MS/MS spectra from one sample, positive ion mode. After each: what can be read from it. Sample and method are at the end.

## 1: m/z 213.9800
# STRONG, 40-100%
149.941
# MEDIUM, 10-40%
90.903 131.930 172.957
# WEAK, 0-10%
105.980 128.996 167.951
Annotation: Reads as inorganic or metal-containing ion. Confidence 0.80. tR 7.8 min.

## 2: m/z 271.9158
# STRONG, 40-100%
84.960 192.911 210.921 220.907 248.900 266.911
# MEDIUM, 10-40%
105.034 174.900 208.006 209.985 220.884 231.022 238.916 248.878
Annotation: Reads as inorganic or metal-containing ion. Confidence 0.80. tR 7.8 min.

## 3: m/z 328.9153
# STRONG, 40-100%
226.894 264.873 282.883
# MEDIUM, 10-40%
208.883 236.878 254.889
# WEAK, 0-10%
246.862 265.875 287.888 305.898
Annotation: Reads as inorganic or metal-containing ion. Confidence 0.80. tR 7.8 min.

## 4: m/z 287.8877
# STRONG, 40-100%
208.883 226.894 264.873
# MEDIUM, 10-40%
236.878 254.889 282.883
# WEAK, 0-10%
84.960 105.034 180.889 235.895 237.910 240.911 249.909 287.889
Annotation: Reads as inorganic or metal-containing ion. Confidence 0.80. tR 7.8 min.

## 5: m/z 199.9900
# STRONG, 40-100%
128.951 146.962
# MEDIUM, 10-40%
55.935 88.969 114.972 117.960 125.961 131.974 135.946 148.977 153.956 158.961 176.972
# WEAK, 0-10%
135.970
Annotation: Reads as inorganic or metal-containing ion. Confidence 0.80. tR 7.8 min.

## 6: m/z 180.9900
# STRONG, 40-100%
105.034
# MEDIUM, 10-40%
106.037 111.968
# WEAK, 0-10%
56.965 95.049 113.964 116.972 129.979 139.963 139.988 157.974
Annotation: Reads as inorganic or metal-containing ion. A better scan would help confirm this. Confidence 0.78. tR 7.8 min.

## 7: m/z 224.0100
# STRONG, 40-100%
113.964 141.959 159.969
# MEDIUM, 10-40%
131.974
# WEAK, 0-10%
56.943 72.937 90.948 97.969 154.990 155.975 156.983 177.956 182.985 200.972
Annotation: Reads as inorganic or metal-containing ion. Confidence 0.80. tR 7.8 min.

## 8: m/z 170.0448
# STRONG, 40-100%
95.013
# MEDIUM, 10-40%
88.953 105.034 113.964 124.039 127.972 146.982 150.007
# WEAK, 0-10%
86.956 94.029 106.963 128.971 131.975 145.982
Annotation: Neutral losses: CH2O2 to 124.039, C2H5NO2 to 95.013. [M+H]+ of C7H7NO4; a weak lead is N-(2-furoyl)glycine, O=C(O)CNC(=O)c1ccco1 or something close to it. Confidence 0.62. tR 7.8 min.
Chance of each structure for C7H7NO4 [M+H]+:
  N-(2-furoyl)glycine, O=C(O)CNC(=O)c1ccco1, p=26%
  something else, p=74%

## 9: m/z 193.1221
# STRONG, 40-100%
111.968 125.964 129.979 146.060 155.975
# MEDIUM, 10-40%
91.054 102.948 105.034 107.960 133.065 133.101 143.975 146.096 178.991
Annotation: Neutral losses: C2H4O2 to 133.101. Ion C12H17O2+, likely [M+H]+ of C12H16O2; structure open. Much of the strong signal is not assigned to this ion. tR 7.8 min.

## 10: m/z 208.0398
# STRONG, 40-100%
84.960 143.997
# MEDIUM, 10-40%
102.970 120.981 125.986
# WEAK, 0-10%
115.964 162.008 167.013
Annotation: Probably not a sample metabolite as such: calcium adduct ion, CaC7H10N3O2+. Confidence 0.80. tR 7.8 min.

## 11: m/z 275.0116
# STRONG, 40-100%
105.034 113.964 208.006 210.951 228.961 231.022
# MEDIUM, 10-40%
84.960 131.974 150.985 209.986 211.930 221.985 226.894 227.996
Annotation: Reads as metal adduct ion. Confidence 0.63. tR 7.8 min.

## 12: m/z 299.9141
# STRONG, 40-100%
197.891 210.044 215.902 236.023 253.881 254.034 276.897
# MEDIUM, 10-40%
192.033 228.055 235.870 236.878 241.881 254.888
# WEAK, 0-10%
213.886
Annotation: Reads as inorganic or metal-containing ion. A better scan would help confirm this. Confidence 0.74. tR 7.8 min.

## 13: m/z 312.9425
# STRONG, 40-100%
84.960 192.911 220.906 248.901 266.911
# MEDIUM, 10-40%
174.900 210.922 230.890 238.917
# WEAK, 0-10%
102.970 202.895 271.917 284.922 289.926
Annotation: Reads as inorganic or metal-containing ion. Confidence 0.80. tR 7.9 min.

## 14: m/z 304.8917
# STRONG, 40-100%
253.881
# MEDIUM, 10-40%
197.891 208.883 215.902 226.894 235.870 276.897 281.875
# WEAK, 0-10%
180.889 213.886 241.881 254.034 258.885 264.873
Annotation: Reads as inorganic or metal-containing ion. Confidence 0.80. tR 7.9 min.

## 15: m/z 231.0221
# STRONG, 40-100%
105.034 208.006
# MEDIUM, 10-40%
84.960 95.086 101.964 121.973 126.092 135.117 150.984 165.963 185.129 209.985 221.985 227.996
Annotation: Reads as inorganic or metal-containing ion. A better scan would help confirm this. Confidence 0.78. tR 7.9 min.

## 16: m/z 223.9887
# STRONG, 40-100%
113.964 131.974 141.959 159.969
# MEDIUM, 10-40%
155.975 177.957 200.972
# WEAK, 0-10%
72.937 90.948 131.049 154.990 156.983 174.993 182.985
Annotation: Reads as inorganic or metal-containing ion. Confidence 0.80. tR 7.9 min.

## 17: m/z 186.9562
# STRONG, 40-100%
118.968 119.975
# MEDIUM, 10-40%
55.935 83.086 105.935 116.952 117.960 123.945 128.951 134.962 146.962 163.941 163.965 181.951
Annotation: Reads as inorganic or metal-containing ion. Confidence 0.80. tR 7.9 min.

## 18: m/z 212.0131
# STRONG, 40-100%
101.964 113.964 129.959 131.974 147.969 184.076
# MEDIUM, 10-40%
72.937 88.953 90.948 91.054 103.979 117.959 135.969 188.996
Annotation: Reads as inorganic or metal-containing ion. Confidence 0.80. tR 7.9 min.

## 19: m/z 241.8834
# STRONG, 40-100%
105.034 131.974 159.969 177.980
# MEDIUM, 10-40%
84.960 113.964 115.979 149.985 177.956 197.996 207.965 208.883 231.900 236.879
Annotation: Reads as inorganic or metal-containing ion. Confidence 0.80. tR 7.9 min.

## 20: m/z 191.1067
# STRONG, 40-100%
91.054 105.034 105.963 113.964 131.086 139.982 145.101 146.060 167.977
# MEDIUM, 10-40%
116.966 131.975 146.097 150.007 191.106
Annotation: Neutral losses: CH2O2 to 145.101, C2H4O2 to 131.086. Tentative composition C12H15O2+. May be an in-source fragment. Much of the strong signal is not assigned to this ion. tR 7.9 min.

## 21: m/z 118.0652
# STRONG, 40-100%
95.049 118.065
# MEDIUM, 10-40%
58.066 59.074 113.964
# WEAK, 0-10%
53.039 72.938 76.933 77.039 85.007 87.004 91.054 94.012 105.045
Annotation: Neutral losses: HCN to 91.054. Tentative composition C8H8N+. tR 7.9 min.

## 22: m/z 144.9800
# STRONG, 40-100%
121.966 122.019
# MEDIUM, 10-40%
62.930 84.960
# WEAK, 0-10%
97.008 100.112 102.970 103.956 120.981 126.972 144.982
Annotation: Reads as inorganic or metal-containing ion. Confidence 0.80. tR 8.0 min.

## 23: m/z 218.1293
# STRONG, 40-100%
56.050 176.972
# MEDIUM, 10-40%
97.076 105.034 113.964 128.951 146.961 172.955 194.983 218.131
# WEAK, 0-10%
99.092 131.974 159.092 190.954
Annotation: Likely Noramidopyrine, CNc1c(C)n(C)n(-c2ccccc2)c1=O (C12H15N3O, [M+H]+). Much of the strong signal is not assigned to this ion. tR 8.0 min.

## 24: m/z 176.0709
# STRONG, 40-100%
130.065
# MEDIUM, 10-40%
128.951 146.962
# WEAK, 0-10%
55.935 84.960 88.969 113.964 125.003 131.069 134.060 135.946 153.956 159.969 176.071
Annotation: Neutral losses: CH2O2 to 130.065. Likely Indole-3-acetic acid, O=C(O)Cc1c[nH]c2ccccc12 (C10H9NO2, [M+H]+). Class: Indoles and derivatives. Confidence 0.89. tR 8.0 min.
Chance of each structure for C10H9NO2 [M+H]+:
  Indole-3-acetic acid, O=C(O)Cc1c[nH]c2ccccc12, p=89%
  something else, p=11%

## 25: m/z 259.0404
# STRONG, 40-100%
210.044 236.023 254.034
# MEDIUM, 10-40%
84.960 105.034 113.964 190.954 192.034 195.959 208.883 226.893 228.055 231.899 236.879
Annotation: Unassigned. tR 8.0 min.

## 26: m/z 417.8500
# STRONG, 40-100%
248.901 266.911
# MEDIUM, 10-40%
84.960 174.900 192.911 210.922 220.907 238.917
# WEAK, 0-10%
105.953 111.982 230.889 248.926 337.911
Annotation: Reads as inorganic or metal-containing ion. Confidence 0.80. tR 8.0 min.

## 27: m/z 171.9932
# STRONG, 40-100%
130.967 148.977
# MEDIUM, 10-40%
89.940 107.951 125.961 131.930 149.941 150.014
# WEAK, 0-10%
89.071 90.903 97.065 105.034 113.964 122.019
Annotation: Reads as inorganic or metal-containing ion. Confidence 0.80. tR 8.0 min.

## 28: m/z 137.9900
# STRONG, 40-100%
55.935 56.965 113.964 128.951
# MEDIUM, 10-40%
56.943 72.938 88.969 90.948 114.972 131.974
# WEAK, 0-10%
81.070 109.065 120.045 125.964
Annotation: Reads as inorganic or metal-containing ion. Confidence 0.80. tR 8.0 min.

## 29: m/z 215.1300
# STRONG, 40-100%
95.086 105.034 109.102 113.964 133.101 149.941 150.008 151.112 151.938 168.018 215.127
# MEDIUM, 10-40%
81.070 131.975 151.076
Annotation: Fragments with one fitting formula: 151.112 C10H15O+, 109.102 C8H13+, 95.086 C7H11+, 81.070 C6H9+. tR 8.1 min.

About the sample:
Sample origin: Homo sapiens
Acquired on: Q Exactive
Study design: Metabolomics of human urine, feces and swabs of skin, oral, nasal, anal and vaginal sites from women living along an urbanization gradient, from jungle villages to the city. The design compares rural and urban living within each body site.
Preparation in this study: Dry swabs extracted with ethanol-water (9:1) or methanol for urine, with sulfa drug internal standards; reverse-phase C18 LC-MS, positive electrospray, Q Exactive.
Extract: methanol
Method: C18 positive ESI, Q Exactive
Clinical group: healthy
Material: urine
Title: Amerindians UrbanizationGradient
Tags: feces, urine, skin, urban
